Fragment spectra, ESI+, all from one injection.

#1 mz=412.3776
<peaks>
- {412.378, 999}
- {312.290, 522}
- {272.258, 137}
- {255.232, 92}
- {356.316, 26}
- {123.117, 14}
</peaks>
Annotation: Ion formula probably C25H50NO3+. This scan alone may not settle the call. Confidence 0.70. Observed at 12.8 min.
Assigned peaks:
  412.378 C25H50NO3+ (precursor)
  356.316 C21H42NO3+ (C4H8 lost)
  312.290 C19H38NO2+
  272.258 C16H34NO2+
  255.232 C16H31O2+

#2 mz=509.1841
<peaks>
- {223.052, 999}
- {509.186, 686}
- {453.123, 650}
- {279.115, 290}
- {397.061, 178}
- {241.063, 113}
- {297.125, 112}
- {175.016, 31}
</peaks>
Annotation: Likely metal adduct ion. Confidence 0.66. Observed at 12.2 min.

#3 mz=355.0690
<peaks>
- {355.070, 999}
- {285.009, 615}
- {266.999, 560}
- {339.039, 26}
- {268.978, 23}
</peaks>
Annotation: Likely siloxane background ion. Confidence 0.95. Observed at 12.1 min.

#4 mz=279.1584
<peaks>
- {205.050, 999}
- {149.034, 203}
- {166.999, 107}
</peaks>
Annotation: Ion formula C16H23O4+; adduct and structure open. This scan alone may not settle the call. Much of the strong signal is not assigned to this ion. Observed at 11.9 min.

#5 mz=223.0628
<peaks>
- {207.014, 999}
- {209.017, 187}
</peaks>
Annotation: Likely siloxane background ion. This scan alone may not settle the call. Confidence 0.93. Observed at 12.1 min.

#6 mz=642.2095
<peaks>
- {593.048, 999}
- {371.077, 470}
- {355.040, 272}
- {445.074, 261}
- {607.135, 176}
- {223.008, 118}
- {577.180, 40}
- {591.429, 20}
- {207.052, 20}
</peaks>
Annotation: Likely siloxane background ion. This scan alone may not settle the call. Confidence 0.93. Observed at 13.3 min.

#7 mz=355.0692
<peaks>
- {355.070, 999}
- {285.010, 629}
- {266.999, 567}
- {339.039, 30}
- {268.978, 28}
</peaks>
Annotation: Likely siloxane background ion. Confidence 0.95. Observed at 13.1 min.

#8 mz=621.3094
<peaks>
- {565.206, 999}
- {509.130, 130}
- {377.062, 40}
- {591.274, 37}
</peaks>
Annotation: Ion formula C33H51O7P2+; adduct and structure open. This scan alone may not settle the call. Much of the strong signal is not assigned to this ion. Observed at 13.0 min.

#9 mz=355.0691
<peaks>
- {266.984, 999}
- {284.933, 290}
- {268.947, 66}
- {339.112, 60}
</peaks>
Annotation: Likely siloxane background ion. This scan alone may not settle the call. Confidence 0.93. Observed at 12.0 min.

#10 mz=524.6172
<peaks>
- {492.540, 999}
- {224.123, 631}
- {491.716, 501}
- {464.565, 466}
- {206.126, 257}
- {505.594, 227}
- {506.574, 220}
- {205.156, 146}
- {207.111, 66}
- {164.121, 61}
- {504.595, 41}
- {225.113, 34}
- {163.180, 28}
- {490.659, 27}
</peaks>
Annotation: Likely inorganic or metal-containing ion. This scan alone may not settle the call. Confidence 0.78. Observed at 11.9 min.

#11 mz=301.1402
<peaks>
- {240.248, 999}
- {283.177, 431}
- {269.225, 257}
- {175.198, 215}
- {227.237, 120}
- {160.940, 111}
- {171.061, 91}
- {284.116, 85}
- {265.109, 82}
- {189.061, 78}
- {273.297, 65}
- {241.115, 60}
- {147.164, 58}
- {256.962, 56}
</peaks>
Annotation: Ion formula probably C16H22NaO4+. This ion alone may not settle the call. Observed at 12.9 min.

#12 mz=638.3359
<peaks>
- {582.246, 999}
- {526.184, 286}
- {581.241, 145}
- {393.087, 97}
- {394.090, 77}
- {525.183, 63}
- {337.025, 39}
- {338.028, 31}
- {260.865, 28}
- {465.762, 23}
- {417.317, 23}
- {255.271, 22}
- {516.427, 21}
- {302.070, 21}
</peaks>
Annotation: Ion formula C33H54NO7P2+; adduct and structure open. This ion alone may not settle the call. Much of the strong signal is not assigned to this ion. Observed at 12.5 min.

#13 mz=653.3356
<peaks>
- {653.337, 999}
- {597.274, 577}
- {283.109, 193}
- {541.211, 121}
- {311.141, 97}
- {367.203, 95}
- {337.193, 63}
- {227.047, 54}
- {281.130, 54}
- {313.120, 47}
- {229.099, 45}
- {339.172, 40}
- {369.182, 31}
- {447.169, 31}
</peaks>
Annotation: Mass differences fit C4H8 to 597.274. Tentative formulas, best first: C43H45N2O4+ 0.14. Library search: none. Observed at 12.0 min.

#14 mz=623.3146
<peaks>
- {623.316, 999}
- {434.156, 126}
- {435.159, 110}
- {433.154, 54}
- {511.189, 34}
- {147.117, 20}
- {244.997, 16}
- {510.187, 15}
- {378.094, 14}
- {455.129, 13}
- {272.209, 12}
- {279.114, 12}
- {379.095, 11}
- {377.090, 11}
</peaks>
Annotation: Ion formula probably C33H51O7P2+. What was isolated is the M+2 isotope of that ion. Observed at 12.3 min.

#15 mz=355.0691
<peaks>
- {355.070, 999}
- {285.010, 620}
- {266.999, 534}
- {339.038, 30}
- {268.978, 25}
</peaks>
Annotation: Likely siloxane background ion. Confidence 0.95. Observed at 11.9 min.

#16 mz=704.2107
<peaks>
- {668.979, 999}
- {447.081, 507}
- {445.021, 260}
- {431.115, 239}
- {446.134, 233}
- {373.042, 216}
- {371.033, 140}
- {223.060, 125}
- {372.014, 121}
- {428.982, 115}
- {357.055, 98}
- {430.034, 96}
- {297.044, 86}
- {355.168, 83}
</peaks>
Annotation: Likely siloxane background ion. This scan alone may not settle the call. Confidence 0.93. Observed at 11.9 min.

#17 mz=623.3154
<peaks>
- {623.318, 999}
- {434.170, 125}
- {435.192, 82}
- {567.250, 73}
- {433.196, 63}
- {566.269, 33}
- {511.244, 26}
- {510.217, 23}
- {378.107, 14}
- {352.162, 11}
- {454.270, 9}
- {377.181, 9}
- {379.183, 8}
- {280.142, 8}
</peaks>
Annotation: Ion formula probably C33H51O7P2+. What was isolated is the M+2 isotope of that ion. Observed at 12.2 min.

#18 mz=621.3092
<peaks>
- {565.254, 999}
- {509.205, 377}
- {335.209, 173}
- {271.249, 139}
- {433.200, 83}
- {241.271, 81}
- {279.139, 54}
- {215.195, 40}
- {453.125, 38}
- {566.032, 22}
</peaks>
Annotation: Ion formula C33H51O7P2+; adduct and structure open. This scan alone may not settle the call. Much of the strong signal is not assigned to this ion. Observed at 12.1 min.

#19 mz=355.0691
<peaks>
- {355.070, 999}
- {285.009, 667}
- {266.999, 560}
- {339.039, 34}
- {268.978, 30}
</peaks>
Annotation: Likely siloxane background ion. Confidence 0.95. Observed at 11.8 min.

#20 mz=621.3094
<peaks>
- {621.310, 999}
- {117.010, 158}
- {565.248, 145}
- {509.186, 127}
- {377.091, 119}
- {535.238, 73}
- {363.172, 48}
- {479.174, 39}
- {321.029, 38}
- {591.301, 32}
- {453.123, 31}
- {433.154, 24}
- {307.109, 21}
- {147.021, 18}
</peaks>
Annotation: C33H51O7P2+; most likely C33H50O7P2 as [M+H]+. No structure assigned. Likely class: Benzene and substituted derivatives. This scan alone may not settle the call. Confidence 0.89. Observed at 13.0 min.
Assigned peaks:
  621.310 C33H51O7P2+ (precursor)
  591.301 C32H49O6P2+ (CH2O lost)
  565.248 C29H43O7P2+ (C4H8 lost)
  535.238 C28H41O6P2+ (C5H10O lost)
  509.186 C25H35O7P2+
  479.174 C24H33O6P2+
  453.123 C21H27O7P2+
  433.154 C19H31O7P2+
  377.091 C15H23O7P2+
  147.021 C5H8O3P+
Structure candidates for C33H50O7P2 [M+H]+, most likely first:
  CC(C)(C)c1ccc(OP2OCC3(CO2)COP(=O)(Oc2ccc(C(C)(C)C)cc2C(C)(C)C)OC3)c(C(C)(C)C)c1 (0.29)
  CC(C)(C)c1ccc(OP2(=O)OCC3(CO2)COP(=O)(c2ccc(C(C)(C)C)cc2C(C)(C)C)OC3)c(C(C)(C)C)c1 (in silico) (0.03)
  other (0.68)

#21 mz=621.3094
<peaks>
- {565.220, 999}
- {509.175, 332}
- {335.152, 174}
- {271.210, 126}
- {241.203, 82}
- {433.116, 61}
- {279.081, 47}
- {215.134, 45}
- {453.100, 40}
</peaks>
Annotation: Ion formula C33H51O7P2+; adduct and structure open. This scan alone may not settle the call. Much of the strong signal is not assigned to this ion. Observed at 12.5 min.

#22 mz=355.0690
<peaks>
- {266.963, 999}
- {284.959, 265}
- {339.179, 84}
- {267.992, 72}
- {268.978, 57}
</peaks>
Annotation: Likely siloxane background ion. This scan alone may not settle the call. Confidence 0.93. Observed at 12.1 min.

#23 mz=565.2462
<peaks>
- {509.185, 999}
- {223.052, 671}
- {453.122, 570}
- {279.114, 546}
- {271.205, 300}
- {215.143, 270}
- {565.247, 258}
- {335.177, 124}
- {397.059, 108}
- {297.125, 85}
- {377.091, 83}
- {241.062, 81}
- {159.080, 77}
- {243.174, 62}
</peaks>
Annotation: Ion formula probably C29H43O7P2+. Confidence 0.58. Observed at 12.3 min.
Assigned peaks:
  565.247 C29H43O7P2+ (precursor)
  509.185 C25H35O7P2+ (C4H8 lost)
  453.122 C21H27O7P2+
  397.059 C17H19O7P2+
  377.091 C15H23O7P2+
  271.205 C19H27O+
  243.174 C17H23O+
  241.062 C11H14O4P+
  215.143 C15H19O+
  159.080 C11H11O+

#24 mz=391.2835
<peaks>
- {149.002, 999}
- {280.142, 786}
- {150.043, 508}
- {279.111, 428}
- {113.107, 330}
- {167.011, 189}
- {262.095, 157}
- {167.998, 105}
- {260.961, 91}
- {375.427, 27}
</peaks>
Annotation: Ion formula C24H39O4+; adduct and structure open. This scan alone may not settle the call. Much of the strong signal is not assigned to this ion. Observed at 11.7 min.

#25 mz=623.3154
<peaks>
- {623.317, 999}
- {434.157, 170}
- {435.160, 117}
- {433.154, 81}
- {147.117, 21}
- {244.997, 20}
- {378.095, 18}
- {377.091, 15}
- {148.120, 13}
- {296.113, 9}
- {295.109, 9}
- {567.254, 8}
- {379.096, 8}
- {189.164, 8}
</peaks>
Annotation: Ion formula probably C33H51O7P2+. What was isolated is the M+2 isotope of that ion. Observed at 12.2 min.

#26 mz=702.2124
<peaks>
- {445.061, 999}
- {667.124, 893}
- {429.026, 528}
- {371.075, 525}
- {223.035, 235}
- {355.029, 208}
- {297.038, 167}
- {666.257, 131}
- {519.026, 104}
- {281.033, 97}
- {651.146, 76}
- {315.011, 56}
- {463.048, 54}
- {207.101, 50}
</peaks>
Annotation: Likely siloxane background ion. This scan alone may not settle the call. Confidence 0.93. Observed at 11.9 min.

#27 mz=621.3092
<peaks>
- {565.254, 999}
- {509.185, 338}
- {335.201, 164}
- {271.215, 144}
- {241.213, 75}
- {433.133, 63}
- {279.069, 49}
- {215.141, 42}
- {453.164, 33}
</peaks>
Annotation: C33H51O7P2+; most likely C33H50O7P2 as [M+H]+. No structure assigned. Likely class: Benzene and substituted derivatives. This scan alone may not settle the call. Confidence 0.89. Observed at 12.8 min.
Assigned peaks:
  565.254 C29H43O7P2+ (C4H8 lost)
  509.185 C25H35O7P2+
  433.133 C22H27O5P2+
  215.141 C15H19O+
Structure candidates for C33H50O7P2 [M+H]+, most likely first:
  CC(C)(C)c1ccc(OP2OCC3(CO2)COP(=O)(Oc2ccc(C(C)(C)C)cc2C(C)(C)C)OC3)c(C(C)(C)C)c1 (0.29)
  CC(C)(C)c1ccc(OP2(=O)OCC3(CO2)COP(=O)(c2ccc(C(C)(C)C)cc2C(C)(C)C)OC3)c(C(C)(C)C)c1 (in silico) (0.03)
  other (0.68)

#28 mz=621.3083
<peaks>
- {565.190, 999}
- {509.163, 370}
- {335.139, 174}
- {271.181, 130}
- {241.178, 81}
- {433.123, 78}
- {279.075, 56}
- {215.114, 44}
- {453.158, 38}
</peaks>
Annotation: Ion formula C33H51O7P2+; adduct and structure open. This scan alone may not settle the call. Much of the strong signal is not assigned to this ion. Observed at 12.3 min.

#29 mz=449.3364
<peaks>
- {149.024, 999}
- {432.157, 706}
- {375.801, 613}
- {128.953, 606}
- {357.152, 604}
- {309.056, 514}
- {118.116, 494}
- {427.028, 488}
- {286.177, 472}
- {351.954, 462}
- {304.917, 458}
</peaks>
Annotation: Ion formula probably C26H45N2O4+. This scan alone may not settle the call. Observed at 12.8 min.

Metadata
Mass spectrometer: LTQ Velos ETD
This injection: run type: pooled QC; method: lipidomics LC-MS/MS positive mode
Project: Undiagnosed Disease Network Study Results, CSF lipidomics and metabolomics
